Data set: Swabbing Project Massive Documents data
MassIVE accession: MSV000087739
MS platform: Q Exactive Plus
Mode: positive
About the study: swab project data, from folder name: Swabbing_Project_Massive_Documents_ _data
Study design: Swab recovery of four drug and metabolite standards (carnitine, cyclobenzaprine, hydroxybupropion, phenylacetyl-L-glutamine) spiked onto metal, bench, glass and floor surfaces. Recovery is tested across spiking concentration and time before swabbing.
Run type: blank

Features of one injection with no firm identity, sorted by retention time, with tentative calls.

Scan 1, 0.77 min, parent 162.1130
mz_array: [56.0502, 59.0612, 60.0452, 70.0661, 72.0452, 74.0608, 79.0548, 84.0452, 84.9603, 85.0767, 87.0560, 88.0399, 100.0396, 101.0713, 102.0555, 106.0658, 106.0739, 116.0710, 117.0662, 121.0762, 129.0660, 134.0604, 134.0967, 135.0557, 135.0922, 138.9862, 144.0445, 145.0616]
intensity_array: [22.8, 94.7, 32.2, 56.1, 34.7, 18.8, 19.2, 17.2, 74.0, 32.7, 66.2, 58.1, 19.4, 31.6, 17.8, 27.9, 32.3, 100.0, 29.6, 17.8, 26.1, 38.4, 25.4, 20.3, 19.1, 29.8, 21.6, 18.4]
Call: Composition C7H16NO3+; not identified further.

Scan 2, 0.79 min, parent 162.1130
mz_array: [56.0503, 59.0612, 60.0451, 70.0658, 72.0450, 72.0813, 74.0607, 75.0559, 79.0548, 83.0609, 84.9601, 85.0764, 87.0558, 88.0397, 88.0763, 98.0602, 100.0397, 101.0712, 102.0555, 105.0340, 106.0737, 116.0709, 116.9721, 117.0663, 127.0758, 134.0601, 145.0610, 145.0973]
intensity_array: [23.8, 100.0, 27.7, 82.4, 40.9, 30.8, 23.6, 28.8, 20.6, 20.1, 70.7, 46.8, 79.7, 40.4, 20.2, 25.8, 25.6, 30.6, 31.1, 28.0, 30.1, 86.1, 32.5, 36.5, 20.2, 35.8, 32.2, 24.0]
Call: Composition C7H16NO3+; not identified further.

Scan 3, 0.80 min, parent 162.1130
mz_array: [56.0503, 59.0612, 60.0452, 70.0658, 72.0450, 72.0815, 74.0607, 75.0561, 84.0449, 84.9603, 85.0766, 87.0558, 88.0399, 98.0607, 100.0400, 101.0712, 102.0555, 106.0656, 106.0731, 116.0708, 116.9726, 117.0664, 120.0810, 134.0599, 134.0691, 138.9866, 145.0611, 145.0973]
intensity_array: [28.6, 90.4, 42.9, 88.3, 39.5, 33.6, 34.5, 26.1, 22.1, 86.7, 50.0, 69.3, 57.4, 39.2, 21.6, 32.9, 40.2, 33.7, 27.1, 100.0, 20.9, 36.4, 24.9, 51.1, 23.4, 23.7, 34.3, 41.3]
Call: Composition C7H16NO3+; not identified further.

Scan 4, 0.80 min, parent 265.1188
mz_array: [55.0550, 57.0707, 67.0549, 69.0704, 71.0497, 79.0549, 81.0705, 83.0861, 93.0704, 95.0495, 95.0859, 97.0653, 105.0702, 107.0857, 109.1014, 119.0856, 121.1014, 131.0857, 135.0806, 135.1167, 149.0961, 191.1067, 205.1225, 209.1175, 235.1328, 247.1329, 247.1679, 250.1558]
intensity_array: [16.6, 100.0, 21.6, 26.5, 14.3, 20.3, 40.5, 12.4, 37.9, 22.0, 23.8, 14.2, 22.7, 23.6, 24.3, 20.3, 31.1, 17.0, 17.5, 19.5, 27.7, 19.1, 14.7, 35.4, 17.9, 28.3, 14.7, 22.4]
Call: Composition C13H17N2O4+; not identified further. This scan alone may not settle the call. (p = 0.93).
Peaks:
  m/z 55.0550 C4H7+
  m/z 57.0707 C4H9+
  m/z 67.0549 C5H7+ loss of C8H10N2O4
  m/z 69.0704 C5H9+ loss of C8H8N2O4
  m/z 71.0497 C4H7O+ loss of C9H10N2O3
  m/z 79.0549 C6H7+ loss of C7H10N2O4
  m/z 81.0705 C6H9+ loss of C7H8N2O4
  m/z 83.0861 C6H11+ loss of C7H6N2O4
  m/z 93.0704 C7H9+ loss of C6H8N2O4
  m/z 95.0495 C6H7O+ loss of C7H10N2O3
  m/z 95.0859 C7H11+ loss of C6H6N2O4
  m/z 97.0653 C6H9O+ loss of C7H8N2O3
  m/z 105.0702 C8H9+ loss of C5H8N2O4
  m/z 107.0857 C8H11+ loss of C5H6N2O4
  m/z 109.1014 C8H13+ loss of C5H4N2O4
  m/z 119.0856 C9H11+ loss of C4H6N2O4
  m/z 121.1014 C9H13+ loss of C4H4N2O4
  m/z 131.0857 C10H11+ loss of C3H6N2O4
  m/z 135.0806 C9H11O+ loss of C4H6N2O3
  m/z 135.1167 C10H15+ loss of C3H2N2O4
  m/z 149.0961 C10H13O+ loss of C3H4N2O3
  m/z 191.1067 C12H15O2+ loss of CH2N2O2
  m/z 209.1175 C12H17O3+ loss of CN2O

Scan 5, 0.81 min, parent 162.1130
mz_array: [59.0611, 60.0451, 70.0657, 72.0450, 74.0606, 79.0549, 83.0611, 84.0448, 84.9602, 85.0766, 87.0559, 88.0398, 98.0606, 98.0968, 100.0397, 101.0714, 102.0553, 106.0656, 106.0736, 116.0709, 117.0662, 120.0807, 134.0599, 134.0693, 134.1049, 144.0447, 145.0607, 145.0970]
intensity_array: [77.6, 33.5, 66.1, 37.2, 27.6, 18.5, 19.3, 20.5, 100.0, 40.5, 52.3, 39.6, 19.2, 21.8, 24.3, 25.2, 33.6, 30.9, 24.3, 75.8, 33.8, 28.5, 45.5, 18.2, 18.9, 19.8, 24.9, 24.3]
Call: Composition C7H16NO3+; not identified further.

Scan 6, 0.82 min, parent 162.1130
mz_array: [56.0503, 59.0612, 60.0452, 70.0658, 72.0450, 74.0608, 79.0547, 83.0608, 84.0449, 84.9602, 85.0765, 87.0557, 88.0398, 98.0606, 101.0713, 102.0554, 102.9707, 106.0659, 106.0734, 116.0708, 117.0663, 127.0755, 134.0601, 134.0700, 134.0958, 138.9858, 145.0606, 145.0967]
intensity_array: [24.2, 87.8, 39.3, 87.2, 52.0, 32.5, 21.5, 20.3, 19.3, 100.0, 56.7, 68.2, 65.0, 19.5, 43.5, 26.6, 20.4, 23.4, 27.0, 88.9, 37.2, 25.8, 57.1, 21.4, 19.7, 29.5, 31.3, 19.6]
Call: Composition C7H16NO3+; not identified further.

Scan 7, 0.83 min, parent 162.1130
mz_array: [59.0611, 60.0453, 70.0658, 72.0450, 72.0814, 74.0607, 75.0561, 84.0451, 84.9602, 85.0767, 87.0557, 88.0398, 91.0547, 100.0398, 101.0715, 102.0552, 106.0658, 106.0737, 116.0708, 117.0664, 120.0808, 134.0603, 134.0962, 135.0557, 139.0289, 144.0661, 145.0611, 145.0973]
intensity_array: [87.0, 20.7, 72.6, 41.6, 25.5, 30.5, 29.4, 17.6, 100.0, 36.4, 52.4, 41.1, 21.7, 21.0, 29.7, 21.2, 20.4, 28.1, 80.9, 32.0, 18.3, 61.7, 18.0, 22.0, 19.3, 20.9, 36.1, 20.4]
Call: Composition C7H16NO3+; not identified further.

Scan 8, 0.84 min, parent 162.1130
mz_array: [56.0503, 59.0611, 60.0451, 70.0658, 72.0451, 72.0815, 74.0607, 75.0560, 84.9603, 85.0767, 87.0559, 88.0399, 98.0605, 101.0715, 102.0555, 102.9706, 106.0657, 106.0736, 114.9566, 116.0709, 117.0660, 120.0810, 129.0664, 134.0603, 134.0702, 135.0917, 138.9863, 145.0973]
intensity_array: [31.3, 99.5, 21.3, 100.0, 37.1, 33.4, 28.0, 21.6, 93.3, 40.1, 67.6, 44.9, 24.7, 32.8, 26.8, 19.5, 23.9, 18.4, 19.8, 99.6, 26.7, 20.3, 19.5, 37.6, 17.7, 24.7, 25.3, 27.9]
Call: Composition C7H16NO3+; not identified further.
